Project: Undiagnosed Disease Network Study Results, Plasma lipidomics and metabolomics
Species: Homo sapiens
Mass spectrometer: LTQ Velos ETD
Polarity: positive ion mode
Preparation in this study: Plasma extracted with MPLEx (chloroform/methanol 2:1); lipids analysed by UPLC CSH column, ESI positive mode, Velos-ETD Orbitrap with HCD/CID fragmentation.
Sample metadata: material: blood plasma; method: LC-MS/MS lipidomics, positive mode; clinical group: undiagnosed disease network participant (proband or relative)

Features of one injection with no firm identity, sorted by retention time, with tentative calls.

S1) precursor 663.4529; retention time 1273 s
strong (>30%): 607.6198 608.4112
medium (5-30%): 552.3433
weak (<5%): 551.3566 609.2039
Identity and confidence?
Ion formula C42H64O4P+; adduct and structure open. This scan alone may not settle the call.

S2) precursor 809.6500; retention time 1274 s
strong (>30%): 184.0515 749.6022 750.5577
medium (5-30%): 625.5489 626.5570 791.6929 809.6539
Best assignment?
Best ion formula, uncertain: C47H90N2O6P+. This scan alone may not settle the call.

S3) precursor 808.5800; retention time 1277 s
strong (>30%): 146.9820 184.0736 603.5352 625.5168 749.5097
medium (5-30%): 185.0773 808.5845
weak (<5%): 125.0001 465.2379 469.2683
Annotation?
Losses from the precursor: C3H9N to 749.5097. Best ion formula, uncertain: C44H84NNaO8P+. Likely class: Glycerophospholipids. This scan alone may not settle the call. (p = 0.67)

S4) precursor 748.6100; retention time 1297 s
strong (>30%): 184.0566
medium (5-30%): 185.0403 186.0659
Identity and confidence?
Best ion formula, uncertain: C42H85NO7P+. What was isolated is the M+2 isotope of that ion.

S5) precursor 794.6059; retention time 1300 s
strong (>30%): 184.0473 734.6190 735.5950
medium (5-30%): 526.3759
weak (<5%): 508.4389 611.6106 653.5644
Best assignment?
Best ion formula, uncertain: C46H85NO7P+. This scan alone may not settle the call. Much of the strong signal is not assigned to this ion.

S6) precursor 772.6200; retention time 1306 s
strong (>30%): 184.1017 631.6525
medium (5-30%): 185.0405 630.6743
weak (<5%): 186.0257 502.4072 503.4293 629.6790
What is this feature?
Best ion formula, uncertain: C44H87NO7P+. This scan alone may not settle the call. (p = 0.84)

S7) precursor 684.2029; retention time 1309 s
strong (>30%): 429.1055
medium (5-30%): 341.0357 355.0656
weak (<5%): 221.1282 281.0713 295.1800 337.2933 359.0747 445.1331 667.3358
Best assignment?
Reads as siloxane background ion. This scan alone may not settle the call. (p = 0.93)

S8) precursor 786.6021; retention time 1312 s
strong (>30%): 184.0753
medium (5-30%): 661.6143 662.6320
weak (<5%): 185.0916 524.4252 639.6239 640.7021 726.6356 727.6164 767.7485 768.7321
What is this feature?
Best ion formula, uncertain: C44H85NO8P+. Likely class: Glycerophospholipids. (p = 0.81)
